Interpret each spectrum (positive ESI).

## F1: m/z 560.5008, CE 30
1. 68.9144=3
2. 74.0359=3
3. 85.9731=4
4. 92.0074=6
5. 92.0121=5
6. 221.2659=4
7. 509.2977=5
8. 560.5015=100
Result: Composition C34H67NNaO3+; not identified further. Another ion of the same compound would help confirm this. RT = 20.2 min

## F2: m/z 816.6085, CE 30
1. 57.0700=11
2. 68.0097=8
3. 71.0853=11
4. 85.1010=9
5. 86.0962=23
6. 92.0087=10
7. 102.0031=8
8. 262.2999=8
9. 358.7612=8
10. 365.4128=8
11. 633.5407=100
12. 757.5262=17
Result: Small ions: 86.0962 C5H12N+, 71.0853 C5H11+, 57.0700 C4H9+. No confident formula. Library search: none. RT = 20.2 min

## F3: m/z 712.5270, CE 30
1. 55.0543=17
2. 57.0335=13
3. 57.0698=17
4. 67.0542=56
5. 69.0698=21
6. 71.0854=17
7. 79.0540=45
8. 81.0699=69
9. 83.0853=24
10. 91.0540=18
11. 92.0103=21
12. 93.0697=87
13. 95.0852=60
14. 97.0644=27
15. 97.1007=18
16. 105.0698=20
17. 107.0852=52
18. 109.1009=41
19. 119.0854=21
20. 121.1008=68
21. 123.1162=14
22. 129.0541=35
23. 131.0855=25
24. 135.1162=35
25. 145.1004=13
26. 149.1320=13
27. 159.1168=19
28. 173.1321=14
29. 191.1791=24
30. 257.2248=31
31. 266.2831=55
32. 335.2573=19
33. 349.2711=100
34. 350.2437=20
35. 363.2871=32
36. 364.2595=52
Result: Peaks explained: 121.1008 C9H13+, 93.0697 C7H9+, 81.0699 C6H9+. Composition C40H75NO7P+; not identified further. RT = 20.2 min

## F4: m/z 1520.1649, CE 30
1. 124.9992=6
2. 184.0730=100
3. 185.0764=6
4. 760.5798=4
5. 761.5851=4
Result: Probably PC 34:1, C42H82NO8P, as [2M+H]+. Another ion of the same compound would help confirm this. RT = 20.2 min

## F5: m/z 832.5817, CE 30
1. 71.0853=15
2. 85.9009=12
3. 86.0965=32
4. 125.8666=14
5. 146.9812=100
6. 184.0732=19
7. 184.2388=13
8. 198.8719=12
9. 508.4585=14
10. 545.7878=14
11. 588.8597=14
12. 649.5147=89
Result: Ion C46H84NNaO8P+, likely [M+Na]+ of C46H84NO8P; structure open. A better scan would help confirm this. RT = 20.2 min

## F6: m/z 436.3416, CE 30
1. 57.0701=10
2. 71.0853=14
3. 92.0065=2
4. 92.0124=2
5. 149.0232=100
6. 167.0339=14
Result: Fragments: 167.0339 C8H7O4+, 149.0232 C8H5O3+, 71.0853 C5H11+. Ion C26H46NO4+, likely [M+NH4]+ of C26H42O4; structure open. RT = 20.2 min.
Candidates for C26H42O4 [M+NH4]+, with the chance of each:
Dinonyl phthalate, CCCCCCCCCOC(=O)c1ccccc1C(=O)OCCCCCCCCC 11%
Octyl decyl phthalate, CCCCCCCCCCOC(=O)c1ccccc1C(=O)OCCCCCCCC 5%
1-O-heptyl 2-O-undecyl benzene-1,2-dicarboxylate, CCCCCCCCCCCOC(=O)c1ccccc1C(=O)OCCCCCCC 4%
bis(2-ethylheptyl) benzene-1,2-dicarboxylate, CCCCCC(CC)COC(=O)c1ccccc1C(=O)OCC(CC)CCCCC 3%
not listed 77%

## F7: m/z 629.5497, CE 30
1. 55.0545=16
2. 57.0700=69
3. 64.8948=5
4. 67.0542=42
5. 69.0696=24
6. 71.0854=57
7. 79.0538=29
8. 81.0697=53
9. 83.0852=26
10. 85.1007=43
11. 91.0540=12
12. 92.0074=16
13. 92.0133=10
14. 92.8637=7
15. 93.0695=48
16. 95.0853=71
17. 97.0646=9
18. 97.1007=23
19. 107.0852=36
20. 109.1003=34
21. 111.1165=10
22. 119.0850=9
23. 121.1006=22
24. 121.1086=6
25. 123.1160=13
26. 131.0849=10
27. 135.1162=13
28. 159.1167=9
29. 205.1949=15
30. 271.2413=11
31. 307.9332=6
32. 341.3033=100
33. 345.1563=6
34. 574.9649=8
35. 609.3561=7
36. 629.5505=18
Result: Fragments: 341.3033 C21H41O3+, 95.0853 C7H11+, 57.0700 C4H9+. Best ion formula, uncertain: C41H73O4+. RT = 20.2 min

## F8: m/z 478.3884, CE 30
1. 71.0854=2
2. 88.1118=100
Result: Best ion formula, uncertain: C29H52NO4+. RT = 20.3 min

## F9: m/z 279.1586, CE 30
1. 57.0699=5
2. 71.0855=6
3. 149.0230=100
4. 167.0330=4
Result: Main product ions: 149.0230 C8H5O3+, 71.0855 C5H11+, 57.0699 C4H9+. [M+H]+ of C16H22O4; best candidate, uncertain: MEHP, CCCCC(CC)COC(=O)c1ccccc1C(=O)O. RT = 20.3 min.
Candidates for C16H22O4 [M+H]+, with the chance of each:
MEHP, CCCCC(CC)COC(=O)c1ccccc1C(=O)O 66%
Octyl hydrogen phthalate, CCCCCCCCOC(=O)c1ccccc1C(=O)O 4%
not listed 30%

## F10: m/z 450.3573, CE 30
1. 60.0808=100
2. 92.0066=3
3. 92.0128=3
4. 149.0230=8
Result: Composition C27H48NO4+; not identified further. A better scan would help confirm this. RT = 20.3 min

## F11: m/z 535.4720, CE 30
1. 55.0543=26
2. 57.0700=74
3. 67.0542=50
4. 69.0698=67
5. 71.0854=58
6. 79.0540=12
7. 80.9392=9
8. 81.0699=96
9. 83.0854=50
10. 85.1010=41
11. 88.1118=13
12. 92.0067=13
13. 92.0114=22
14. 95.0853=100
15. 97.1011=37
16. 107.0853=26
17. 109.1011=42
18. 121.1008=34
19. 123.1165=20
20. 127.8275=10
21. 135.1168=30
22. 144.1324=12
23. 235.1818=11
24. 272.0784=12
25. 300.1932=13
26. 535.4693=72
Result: Peaks explained: 95.0853 C7H11+, 81.0699 C6H9+, 57.0700 C4H9+. Ion C34H63O4+, likely [M+H-H2O]+ of C34H64O5; structure open. RT = 20.4 min

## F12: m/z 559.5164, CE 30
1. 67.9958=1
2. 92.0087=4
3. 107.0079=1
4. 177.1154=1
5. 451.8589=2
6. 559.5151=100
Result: Composition C34H68N2NaO2+; not identified further. Another ion of the same compound would help confirm this. RT = 20.5 min

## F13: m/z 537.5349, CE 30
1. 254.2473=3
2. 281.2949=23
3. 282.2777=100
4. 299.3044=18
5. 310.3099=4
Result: [M+H]+ of C34H68N2O2; a weak lead is N-[2-(hexadecanoylamino)ethyl]hexadecanamide, CCCCCCCCCCCCCCCC(=O)NCCNC(=O)CCCCCCCCCCCCCCC or something close to it. RT = 20.6 min.
Candidates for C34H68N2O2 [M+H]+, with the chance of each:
N-[2-(hexadecanoylamino)ethyl]hexadecanamide, CCCCCCCCCCCCCCCC(=O)NCCNC(=O)CCCCCCCCCCCCCCC 58%
2-hexyl-N-[2-(2-hexyldecanoylamino)ethyl]decanamide, CCCCCCCCC(CCCCCC)C(=O)NCCNC(=O)C(CCCCCC)CCCCCCCC 4%
not listed 38%

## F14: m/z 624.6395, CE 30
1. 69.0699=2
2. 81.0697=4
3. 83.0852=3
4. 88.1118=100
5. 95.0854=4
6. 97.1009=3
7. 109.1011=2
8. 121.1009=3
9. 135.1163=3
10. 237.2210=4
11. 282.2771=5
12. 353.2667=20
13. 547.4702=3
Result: Small ions: 88.1118 C5H14N+. Tentative formulas, best first: C39H82N3O2+ (75% of fragment height). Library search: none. RT = 20.6 min

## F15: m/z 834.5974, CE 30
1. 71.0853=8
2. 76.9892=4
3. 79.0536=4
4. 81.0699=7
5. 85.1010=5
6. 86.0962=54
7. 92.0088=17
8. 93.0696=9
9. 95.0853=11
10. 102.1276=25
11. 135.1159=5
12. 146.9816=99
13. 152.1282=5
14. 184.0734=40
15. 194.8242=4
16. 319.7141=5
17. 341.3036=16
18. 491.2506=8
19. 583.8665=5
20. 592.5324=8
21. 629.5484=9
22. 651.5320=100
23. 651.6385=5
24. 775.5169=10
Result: Main product ions: 146.9816 C2H5NaO4P+, 86.0962 C5H12N+. Ion C46H86NNaO8P+, likely [M+Na]+ of C46H86NO8P; structure open. RT = 20.7 min

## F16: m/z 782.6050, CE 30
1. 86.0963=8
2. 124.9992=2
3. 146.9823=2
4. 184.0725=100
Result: Fragment formulas: 184.0725 C5H15NO4P+, 86.0963 C5H12N+. Best ion formula, uncertain: C45H85NO7P+. RT = 20.7 min

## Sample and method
Sample origin: Mus musculus
Instrument: Thermo Q Exactive Orbitrap
Time: 96 h
Dose: 100 uM
Strain: 3T3-L1
Treatment: odd-chain fatty acid mix (FA 15:0, FA 17:0)
Genotype: wild type
Material: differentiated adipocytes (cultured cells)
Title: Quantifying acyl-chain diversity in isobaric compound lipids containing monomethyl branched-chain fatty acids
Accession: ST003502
